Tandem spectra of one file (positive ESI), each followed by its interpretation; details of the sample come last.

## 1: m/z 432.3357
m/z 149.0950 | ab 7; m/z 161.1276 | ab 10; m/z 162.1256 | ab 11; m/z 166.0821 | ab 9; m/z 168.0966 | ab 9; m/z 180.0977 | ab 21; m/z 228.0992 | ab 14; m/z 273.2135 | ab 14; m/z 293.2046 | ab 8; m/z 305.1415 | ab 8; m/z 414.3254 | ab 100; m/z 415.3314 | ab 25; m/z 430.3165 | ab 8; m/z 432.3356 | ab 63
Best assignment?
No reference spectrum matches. No confident formula. Losses from the precursor: H2O to 414.3254. It comes off at 275 s.

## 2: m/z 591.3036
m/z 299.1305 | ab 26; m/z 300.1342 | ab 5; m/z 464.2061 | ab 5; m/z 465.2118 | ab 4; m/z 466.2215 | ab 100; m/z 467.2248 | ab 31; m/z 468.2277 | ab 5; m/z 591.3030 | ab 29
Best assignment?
Tentative composition C33H41N4O6+. What was isolated is the M+2 isotope of that ion. It comes off at 277 s.

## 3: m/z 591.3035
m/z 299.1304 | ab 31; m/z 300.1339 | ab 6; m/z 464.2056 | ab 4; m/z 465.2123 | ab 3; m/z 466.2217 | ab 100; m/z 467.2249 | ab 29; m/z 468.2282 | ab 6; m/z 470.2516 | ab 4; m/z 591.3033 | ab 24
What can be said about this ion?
Tentative composition C33H41N4O6+. What was isolated is the M+2 isotope of that ion. It comes off at 279 s.

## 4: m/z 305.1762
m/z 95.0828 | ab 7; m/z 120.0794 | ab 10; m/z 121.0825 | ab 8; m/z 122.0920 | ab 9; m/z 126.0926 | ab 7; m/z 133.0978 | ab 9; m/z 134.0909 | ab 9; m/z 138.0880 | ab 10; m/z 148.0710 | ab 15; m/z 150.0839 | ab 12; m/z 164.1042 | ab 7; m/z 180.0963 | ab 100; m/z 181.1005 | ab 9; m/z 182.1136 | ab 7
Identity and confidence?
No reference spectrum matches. No confident formula. Low-mass fragments fit 126.0926 C7H12NO+. It comes off at 286 s.

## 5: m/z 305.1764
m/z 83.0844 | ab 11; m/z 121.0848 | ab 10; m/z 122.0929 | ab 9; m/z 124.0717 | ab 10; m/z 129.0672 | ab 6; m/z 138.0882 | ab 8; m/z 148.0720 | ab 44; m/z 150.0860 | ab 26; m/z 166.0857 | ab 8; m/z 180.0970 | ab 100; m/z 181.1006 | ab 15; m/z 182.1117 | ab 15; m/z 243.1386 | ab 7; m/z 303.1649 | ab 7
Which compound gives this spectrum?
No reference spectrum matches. No confident formula. Low-mass fragments fit 121.0848 C5H13O3+, 83.0844 C6H11+. It comes off at 287 s.

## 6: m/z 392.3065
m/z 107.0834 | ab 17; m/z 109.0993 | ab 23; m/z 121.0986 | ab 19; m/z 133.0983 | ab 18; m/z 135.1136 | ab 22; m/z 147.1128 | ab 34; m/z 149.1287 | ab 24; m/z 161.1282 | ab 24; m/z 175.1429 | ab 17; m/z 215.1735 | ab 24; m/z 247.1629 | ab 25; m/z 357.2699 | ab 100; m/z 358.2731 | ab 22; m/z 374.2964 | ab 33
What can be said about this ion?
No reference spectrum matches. No confident formula. Losses from the precursor: H2O to 374.2964, H2O + NH3 to 357.2699. It comes off at 290 s.

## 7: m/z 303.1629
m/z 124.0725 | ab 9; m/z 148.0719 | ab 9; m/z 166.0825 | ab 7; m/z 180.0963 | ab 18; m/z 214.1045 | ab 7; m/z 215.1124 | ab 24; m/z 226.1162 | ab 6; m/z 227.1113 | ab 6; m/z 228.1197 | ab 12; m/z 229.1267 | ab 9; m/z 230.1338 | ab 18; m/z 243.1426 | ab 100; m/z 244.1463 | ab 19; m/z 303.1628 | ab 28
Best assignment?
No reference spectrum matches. No confident formula. Losses from the precursor: C2H4O2 to 243.1426. It comes off at 292 s.

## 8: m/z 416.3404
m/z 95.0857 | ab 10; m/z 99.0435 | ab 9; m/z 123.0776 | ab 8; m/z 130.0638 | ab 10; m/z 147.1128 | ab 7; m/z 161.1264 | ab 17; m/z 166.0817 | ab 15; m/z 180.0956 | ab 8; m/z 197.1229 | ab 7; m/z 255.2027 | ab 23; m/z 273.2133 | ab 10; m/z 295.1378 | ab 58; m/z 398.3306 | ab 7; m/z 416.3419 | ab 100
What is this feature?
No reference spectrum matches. No confident formula. Losses from the precursor: H2O to 398.3306. Low-mass fragments fit 95.0857 C7H11+. It comes off at 306 s.

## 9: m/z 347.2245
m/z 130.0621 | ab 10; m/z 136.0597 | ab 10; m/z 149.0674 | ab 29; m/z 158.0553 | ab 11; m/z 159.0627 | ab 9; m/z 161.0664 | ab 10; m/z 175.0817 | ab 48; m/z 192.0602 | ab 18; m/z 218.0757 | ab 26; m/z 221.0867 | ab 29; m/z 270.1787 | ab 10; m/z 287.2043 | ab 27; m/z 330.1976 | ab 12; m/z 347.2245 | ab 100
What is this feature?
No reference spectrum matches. No confident formula. Losses from the precursor: NH3 to 330.1976, C2H4O2 to 287.2043. It comes off at 316 s.

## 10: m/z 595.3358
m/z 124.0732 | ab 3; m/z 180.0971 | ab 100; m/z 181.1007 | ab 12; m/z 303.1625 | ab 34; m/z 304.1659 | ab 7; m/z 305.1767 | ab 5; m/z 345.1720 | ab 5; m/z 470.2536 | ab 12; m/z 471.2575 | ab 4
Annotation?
Tentative composition C33H45N4O6+. What was isolated is the M+2 isotope of that ion. It comes off at 320 s.

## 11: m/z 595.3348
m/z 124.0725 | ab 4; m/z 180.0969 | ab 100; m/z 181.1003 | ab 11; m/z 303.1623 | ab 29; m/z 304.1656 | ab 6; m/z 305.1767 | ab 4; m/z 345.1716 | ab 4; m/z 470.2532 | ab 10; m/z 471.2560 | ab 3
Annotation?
Tentative composition C33H45N4O6+. What was isolated is the M+2 isotope of that ion. It comes off at 321 s.

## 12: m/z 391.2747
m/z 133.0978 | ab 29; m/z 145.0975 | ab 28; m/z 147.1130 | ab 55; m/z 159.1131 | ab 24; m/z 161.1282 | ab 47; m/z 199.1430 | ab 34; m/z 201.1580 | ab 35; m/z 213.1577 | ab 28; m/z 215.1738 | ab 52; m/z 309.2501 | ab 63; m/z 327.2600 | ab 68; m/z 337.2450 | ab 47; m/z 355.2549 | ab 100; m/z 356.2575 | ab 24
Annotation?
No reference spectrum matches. No confident formula. Losses from the precursor: 2 H2O to 355.2549, 3 H2O to 337.2450, CH2O2 + H2O to 327.2600. It comes off at 329 s.

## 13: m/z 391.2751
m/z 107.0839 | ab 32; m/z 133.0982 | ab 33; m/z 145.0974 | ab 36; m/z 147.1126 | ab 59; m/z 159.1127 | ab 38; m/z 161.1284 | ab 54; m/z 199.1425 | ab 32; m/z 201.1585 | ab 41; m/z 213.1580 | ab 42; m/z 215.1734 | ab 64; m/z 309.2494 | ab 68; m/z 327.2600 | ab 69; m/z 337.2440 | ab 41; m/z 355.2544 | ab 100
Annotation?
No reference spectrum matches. No confident formula. Losses from the precursor: 2 H2O to 355.2544, 3 H2O to 337.2440, CH2O2 + H2O to 327.2600. It comes off at 331 s.

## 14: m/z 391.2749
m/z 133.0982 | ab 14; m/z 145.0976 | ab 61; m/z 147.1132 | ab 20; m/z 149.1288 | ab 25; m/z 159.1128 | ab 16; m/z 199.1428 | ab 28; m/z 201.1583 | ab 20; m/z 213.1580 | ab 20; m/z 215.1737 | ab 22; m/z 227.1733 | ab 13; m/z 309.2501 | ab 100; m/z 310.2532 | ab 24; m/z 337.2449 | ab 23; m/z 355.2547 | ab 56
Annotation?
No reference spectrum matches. No confident formula. Losses from the precursor: 2 H2O to 355.2547, 3 H2O to 337.2449. It comes off at 342 s.

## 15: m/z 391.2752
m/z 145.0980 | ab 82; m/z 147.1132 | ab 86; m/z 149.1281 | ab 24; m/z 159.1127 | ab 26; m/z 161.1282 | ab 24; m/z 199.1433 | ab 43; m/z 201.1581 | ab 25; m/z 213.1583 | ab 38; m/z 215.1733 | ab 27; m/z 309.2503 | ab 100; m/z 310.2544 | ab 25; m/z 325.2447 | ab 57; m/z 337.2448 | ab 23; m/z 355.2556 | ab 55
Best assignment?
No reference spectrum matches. No confident formula. Losses from the precursor: 2 H2O to 355.2556, 3 H2O to 337.2448. It comes off at 346 s.

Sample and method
Sample origin: Homo sapiens
MS platform: maXis
Preparation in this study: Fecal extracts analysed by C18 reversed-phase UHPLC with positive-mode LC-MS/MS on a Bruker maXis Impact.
This injection: time: post supplementation; material: feces; treatment: ketone supplementation with ketogenic diet; method: C18 RP-UHPLC, positive mode, Bruker maXis Impact
Title: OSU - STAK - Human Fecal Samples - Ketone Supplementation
Tags: fecal, ketone, human
